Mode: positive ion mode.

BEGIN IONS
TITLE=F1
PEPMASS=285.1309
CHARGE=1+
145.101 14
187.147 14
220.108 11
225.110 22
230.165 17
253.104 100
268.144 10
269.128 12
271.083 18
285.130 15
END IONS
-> By mass alone: 145.101 C11H13+. Retention 3.4 min.

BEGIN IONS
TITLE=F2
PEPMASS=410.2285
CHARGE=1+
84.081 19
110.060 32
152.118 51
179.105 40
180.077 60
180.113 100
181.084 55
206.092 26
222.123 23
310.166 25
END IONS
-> By mass alone: 152.118 C8H14N3+, 110.060 C6H8NO+, 84.081 C5H10N+. Possible markers: 84.081 (lysine or pipecolate immonium). Retention 3.3 min.

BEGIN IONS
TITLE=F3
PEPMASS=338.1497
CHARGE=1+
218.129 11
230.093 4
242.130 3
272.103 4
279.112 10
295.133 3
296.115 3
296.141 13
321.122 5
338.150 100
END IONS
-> Unknown. Retention 3.6 min.

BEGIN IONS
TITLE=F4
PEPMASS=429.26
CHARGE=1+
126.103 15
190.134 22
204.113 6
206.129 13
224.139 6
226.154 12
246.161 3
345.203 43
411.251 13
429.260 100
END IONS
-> By mass alone: 126.103 C6H12N3+. Retention 3.6 min.

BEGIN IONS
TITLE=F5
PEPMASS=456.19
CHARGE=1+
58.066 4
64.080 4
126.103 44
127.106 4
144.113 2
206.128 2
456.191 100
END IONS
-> By mass alone: 126.103 C6H12N3+, 58.066 C3H8N+. Retention 3.5 min.

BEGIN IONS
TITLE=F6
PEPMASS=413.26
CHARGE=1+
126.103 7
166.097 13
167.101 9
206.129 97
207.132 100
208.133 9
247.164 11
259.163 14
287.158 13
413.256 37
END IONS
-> The ion at 207.132 would be the monomer if this is a proton-bound dimer. By mass alone: 166.097 C8H12N3O+, 126.103 C6H12N3+. Retention 3.8 min.

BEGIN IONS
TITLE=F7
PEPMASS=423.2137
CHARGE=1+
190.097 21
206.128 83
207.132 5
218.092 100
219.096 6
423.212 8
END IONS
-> Unassigned. Retention 3.3 min.

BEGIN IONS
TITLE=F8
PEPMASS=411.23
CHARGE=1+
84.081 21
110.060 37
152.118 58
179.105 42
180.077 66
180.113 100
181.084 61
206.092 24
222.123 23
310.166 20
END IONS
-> By mass alone: 152.118 C8H14N3+, 110.060 C6H8NO+, 84.081 C5H10N+. Possible markers: 84.081 (lysine or pipecolate immonium). Retention 3.3 min.

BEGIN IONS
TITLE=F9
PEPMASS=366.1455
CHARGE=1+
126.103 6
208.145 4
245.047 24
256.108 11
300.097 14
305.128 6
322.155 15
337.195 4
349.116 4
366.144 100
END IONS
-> By mass alone: 126.103 C6H12N3+. Retention 3.6 min.

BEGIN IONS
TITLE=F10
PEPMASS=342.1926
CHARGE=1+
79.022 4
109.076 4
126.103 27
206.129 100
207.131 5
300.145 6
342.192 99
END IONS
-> By mass alone: 126.103 C6H12N3+. Retention 3.8 min.

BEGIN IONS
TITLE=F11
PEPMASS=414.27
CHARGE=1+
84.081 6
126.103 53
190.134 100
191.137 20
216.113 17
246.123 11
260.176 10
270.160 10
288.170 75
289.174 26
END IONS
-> By mass alone: 126.103 C6H12N3+, 84.081 C5H10N+. Retention 3.5 min.

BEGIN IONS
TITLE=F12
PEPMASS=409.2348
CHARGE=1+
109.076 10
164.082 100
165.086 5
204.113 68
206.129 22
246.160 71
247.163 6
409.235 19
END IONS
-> By mass alone: 109.076 C6H9N2+. Retention 3.7 min.

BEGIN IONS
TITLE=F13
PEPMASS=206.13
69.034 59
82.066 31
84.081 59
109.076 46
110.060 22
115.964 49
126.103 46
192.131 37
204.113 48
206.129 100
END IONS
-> By mass alone: 126.103 C6H12N3+, 110.060 C6H8NO+, 109.076 C6H9N2+, 84.081 C5H10N+, 82.066 C5H8N+, 69.034 C4H5O+. Possible markers: 84.081 (lysine or pipecolate immonium). Retention 3.9 min.

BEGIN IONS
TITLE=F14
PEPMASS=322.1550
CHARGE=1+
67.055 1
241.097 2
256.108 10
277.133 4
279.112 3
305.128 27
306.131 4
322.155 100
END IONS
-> No confident match or formula. Retention 4.0 min.

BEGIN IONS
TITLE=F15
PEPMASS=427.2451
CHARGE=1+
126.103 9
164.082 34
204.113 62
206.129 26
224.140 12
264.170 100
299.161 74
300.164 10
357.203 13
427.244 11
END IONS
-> By mass alone: 164.082 C8H10N3O+, 126.103 C6H12N3+. Retention 3.6 min.

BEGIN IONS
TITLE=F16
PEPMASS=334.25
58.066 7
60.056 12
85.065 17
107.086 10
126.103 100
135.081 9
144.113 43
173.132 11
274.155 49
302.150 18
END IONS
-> By mass alone: 144.113 C6H14N3O+, 135.081 C9H11O+, 126.103 C6H12N3+, 107.086 C8H11+, 85.065 C5H9O+. Retention 3.3 min.

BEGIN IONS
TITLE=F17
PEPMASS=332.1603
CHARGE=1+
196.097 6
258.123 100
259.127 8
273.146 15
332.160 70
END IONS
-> Unknown. Retention 3.5 min.

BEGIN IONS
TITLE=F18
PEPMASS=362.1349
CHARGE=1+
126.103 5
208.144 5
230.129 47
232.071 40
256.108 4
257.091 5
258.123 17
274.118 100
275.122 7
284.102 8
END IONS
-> Not annotated. Retention 3.7 min.

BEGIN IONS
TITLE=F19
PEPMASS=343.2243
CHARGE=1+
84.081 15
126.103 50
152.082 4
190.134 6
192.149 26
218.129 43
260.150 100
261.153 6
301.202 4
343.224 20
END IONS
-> By mass alone: 126.103 C6H12N3+, 84.081 C5H10N+. Retention 3.9 min.

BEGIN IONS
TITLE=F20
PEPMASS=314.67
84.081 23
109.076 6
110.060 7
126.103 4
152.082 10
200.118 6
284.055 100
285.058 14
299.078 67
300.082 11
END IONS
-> By mass alone: 110.060 C6H8NO+, 109.076 C6H9N2+, 84.081 C5H10N+. Possible markers: 84.081 (lysine or pipecolate immonium). Retention 3.9 min.

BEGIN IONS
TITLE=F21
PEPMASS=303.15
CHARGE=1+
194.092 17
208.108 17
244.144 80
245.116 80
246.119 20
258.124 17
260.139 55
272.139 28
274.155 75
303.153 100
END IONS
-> Unknown. Retention 3.4 min.

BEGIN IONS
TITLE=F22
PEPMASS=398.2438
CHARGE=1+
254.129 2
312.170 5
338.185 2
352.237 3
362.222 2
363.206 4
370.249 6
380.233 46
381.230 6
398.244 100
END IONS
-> Unknown. Retention 3.7 min.

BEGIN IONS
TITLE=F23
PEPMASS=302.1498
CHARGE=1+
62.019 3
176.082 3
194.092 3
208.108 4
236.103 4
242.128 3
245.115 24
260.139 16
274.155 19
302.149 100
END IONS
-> Unknown. Retention 3.4 min.

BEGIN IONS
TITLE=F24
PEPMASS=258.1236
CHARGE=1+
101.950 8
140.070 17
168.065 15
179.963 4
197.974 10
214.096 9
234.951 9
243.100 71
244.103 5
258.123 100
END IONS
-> No annotation. Retention 3.5 min.

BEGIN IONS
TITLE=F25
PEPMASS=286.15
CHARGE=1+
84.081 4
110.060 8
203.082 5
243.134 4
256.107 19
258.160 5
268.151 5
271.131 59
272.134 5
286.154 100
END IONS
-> By mass alone: 84.081 C5H10N+. Retention 3.4 min.

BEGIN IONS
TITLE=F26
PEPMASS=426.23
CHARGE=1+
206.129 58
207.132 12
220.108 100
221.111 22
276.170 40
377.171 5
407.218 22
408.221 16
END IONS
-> No confident match or formula. Retention 3.4 min.

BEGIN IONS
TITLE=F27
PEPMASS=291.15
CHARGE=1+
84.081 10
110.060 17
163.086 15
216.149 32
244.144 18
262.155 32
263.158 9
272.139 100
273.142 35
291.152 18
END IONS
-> By mass alone: 110.060 C6H8NO+, 84.081 C5H10N+. Retention 3.4 min.

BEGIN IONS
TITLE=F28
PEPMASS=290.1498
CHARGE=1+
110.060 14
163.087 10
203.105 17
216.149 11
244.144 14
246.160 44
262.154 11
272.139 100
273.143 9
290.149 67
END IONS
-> By mass alone: 163.087 C9H11N2O+, 110.060 C6H8NO+. Retention 3.4 min.

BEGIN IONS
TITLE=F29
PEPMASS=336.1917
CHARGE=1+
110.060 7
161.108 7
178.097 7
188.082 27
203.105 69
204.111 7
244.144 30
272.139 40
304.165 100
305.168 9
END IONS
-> By mass alone: 161.108 C10H13N2+, 110.060 C6H8NO+. Retention 3.7 min.

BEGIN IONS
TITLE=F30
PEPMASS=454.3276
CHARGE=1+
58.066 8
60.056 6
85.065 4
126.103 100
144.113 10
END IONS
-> By mass alone: 144.113 C6H14N3O+, 126.103 C6H12N3+, 58.066 C3H8N+. Retention 3.5 min.

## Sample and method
Organism: Euphorbiaceae
Acquired on: Q-Exactive Plus
Preparation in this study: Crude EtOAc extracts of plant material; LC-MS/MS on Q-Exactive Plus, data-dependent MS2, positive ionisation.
Extract: ethyl acetate
Setting: New Caledonia
Material: plant crude extract
Method: Q-Exactive Plus, ddMS2, positive mode
Study: New Caledonian Euphorbiaceae part2
